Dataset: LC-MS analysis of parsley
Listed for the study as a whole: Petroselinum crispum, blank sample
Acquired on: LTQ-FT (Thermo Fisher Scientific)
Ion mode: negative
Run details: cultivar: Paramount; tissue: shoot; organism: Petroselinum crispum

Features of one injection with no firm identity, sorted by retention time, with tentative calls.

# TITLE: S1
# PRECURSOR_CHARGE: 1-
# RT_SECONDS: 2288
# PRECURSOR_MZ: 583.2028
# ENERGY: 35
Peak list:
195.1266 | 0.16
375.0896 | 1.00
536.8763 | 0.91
Tentative composition C27H35O14-. This scan alone may not settle the call. Some main peaks are unassigned, so the spectrum may be mixed.

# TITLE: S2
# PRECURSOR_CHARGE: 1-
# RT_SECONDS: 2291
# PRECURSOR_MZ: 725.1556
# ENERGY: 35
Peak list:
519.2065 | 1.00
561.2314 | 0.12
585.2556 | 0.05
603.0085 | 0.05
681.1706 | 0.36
Tentative composition C31H33O20-. This scan alone may not settle the call.

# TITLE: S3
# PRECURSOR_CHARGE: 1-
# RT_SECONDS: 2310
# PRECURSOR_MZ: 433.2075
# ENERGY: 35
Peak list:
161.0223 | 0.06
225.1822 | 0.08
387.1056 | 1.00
Tentative composition C20H33O10-. This scan alone may not settle the call. Some main peaks are unassigned, so the spectrum may be mixed.

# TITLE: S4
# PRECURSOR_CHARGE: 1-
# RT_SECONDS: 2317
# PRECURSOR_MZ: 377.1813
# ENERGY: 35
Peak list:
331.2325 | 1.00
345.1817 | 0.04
Tentative composition C17H29O9-. This scan alone may not settle the call. Some main peaks are unassigned, so the spectrum may be mixed.

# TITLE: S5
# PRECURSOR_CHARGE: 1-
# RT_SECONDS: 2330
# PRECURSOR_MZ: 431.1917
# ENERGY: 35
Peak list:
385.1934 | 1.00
Tentative composition C20H31O10-. This scan alone may not settle the call. Some main peaks are unassigned, so the spectrum may be mixed.

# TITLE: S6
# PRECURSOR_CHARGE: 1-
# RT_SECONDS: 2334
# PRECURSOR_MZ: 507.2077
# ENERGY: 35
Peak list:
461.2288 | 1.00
Composition C22H35O13-; not identified further. This scan alone may not settle the call. Some main peaks are unassigned, so the spectrum may be mixed.

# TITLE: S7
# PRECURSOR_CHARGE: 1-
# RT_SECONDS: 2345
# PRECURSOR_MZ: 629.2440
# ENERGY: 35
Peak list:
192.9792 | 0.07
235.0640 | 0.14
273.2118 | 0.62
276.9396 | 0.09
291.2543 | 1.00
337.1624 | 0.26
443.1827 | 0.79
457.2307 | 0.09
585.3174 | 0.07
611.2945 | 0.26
Tentative composition C29H41O15-. This scan alone may not settle the call. Some main peaks are unassigned, so the spectrum may be mixed.

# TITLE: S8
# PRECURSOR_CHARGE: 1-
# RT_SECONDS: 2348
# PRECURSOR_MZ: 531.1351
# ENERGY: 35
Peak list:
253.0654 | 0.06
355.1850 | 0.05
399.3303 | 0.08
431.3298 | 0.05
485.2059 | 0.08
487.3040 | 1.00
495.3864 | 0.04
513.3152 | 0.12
Tentative composition C22H27O15-. This scan alone may not settle the call. Some main peaks are unassigned, so the spectrum may be mixed.

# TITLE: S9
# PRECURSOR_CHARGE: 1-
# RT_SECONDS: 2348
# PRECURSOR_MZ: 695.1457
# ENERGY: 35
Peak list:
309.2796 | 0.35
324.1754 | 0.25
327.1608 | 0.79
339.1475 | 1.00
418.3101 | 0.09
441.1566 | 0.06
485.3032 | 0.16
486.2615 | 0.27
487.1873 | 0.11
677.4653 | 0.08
Tentative composition C30H31O19-. This scan alone may not settle the call.

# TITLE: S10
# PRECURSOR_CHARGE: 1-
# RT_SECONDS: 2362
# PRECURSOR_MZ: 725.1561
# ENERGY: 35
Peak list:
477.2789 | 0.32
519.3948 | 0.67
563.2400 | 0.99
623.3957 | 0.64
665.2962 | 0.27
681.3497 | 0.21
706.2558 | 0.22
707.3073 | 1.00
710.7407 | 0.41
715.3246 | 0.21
Tentative composition C31H33O20-. This scan alone may not settle the call. Some main peaks are unassigned, so the spectrum may be mixed.

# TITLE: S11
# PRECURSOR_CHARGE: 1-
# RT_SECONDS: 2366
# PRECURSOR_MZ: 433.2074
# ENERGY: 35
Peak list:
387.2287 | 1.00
Tentative composition C20H33O10-. This scan alone may not settle the call. Some main peaks are unassigned, so the spectrum may be mixed.

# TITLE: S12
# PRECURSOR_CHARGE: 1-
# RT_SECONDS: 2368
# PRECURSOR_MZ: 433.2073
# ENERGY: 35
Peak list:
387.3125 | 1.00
Tentative composition C20H33O10-. This scan alone may not settle the call. Some main peaks are unassigned, so the spectrum may be mixed.

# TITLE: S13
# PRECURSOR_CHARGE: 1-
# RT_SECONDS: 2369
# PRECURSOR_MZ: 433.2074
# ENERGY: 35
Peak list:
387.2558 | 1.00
Tentative composition C20H33O10-. This scan alone may not settle the call. Some main peaks are unassigned, so the spectrum may be mixed.

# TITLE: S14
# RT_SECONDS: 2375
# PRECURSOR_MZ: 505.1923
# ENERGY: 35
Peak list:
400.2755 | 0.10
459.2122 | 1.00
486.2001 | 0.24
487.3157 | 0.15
Tentative composition C22H33O13-. This scan alone may not settle the call. Some main peaks are unassigned, so the spectrum may be mixed.

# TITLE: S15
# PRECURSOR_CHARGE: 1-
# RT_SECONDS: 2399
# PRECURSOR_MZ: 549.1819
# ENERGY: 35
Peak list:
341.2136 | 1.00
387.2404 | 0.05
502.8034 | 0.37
Tentative composition C23H33O15-. This scan alone may not settle the call.

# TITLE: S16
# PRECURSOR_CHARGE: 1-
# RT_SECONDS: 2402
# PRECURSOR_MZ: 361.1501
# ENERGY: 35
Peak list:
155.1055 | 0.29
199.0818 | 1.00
Tentative composition C16H25O9-.
Assigned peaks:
- 199.0818: C6H15O7- loss of C10H10O2

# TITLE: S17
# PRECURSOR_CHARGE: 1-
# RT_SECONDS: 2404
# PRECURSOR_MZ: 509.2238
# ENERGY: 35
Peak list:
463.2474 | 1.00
Composition C22H37O13-; not identified further. This scan alone may not settle the call. Some main peaks are unassigned, so the spectrum may be mixed.

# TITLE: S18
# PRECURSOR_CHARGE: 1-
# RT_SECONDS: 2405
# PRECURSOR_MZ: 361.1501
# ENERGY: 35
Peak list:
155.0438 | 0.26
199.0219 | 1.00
Composition C16H25O9-; not identified further. This scan alone may not settle the call. Some main peaks are unassigned, so the spectrum may be mixed.

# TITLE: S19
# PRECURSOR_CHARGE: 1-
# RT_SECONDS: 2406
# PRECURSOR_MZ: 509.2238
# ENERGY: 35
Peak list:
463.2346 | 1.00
Composition C22H37O13-; not identified further. This scan alone may not settle the call. Some main peaks are unassigned, so the spectrum may be mixed.

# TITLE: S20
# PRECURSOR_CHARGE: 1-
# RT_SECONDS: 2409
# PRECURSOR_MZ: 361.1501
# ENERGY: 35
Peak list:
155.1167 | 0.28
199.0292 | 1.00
Composition C16H25O9-; not identified further. This scan alone may not settle the call. Some main peaks are unassigned, so the spectrum may be mixed.

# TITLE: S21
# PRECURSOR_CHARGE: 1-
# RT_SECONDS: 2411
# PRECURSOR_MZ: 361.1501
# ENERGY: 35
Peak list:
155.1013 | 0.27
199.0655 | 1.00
Composition C16H25O9-; not identified further. This scan alone may not settle the call. Some main peaks are unassigned, so the spectrum may be mixed.

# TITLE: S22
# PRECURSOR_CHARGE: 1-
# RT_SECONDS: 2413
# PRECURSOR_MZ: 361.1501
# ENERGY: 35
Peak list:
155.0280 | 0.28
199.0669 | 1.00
Composition C16H25O9-; not identified further. This scan alone may not settle the call. Some main peaks are unassigned, so the spectrum may be mixed.

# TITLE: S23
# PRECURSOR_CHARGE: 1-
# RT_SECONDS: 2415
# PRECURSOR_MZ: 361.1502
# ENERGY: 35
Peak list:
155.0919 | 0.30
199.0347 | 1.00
Composition C16H25O9-; not identified further. This scan alone may not settle the call. Some main peaks are unassigned, so the spectrum may be mixed.

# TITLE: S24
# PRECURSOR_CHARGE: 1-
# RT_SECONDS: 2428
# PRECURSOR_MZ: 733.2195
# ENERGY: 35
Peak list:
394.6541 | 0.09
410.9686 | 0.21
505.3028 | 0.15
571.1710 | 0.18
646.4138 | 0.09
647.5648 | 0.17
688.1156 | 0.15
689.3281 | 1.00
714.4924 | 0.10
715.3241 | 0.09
Tentative composition C31H41O20-. Some main peaks are unassigned, so the spectrum may be mixed.

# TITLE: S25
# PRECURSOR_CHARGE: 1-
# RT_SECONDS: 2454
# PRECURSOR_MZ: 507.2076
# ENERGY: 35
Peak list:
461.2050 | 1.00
Tentative composition C22H35O13-. This ion alone may not settle the call.
Assigned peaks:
- 461.2050: C21H33O11- loss of CH2O2

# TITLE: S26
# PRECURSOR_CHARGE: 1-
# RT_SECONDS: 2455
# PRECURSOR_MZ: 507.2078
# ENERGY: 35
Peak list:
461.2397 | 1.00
Tentative composition C22H35O13-. This ion alone may not settle the call. Some main peaks are unassigned, so the spectrum may be mixed.

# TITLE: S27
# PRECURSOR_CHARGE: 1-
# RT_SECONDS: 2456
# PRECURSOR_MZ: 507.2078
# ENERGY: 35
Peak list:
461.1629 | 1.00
Tentative composition C22H35O13-. This ion alone may not settle the call.

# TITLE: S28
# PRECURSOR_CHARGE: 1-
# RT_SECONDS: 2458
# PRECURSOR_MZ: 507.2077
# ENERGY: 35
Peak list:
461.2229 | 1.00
Tentative composition C22H35O13-. This scan alone may not settle the call. Some main peaks are unassigned, so the spectrum may be mixed.

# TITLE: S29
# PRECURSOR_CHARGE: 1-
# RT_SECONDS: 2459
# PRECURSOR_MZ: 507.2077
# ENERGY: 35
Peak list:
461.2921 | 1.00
Tentative composition C22H35O13-. This scan alone may not settle the call. Some main peaks are unassigned, so the spectrum may be mixed.

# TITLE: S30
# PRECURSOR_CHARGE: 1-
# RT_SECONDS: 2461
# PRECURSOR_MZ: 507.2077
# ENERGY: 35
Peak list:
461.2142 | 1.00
Tentative composition C22H35O13-. This scan alone may not settle the call. Some main peaks are unassigned, so the spectrum may be mixed.

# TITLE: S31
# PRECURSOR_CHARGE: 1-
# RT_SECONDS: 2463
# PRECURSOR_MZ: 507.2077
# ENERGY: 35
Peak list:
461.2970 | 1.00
Tentative composition C22H35O13-. This scan alone may not settle the call. Some main peaks are unassigned, so the spectrum may be mixed.

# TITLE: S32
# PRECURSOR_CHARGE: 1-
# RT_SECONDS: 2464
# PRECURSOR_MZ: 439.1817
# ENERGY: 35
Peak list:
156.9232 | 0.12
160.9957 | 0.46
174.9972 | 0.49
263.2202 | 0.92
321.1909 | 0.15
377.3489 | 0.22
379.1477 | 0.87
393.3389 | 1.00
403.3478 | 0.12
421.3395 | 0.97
Composition C18H31O12-; not identified further. This scan alone may not settle the call. Some main peaks are unassigned, so the spectrum may be mixed.

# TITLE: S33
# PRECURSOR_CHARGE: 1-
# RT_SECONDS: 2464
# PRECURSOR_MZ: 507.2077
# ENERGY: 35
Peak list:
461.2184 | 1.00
Tentative composition C22H35O13-. This scan alone may not settle the call. Some main peaks are unassigned, so the spectrum may be mixed.

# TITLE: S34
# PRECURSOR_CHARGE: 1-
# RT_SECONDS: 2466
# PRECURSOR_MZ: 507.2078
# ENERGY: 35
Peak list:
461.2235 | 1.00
Tentative composition C22H35O13-. This scan alone may not settle the call. Some main peaks are unassigned, so the spectrum may be mixed.
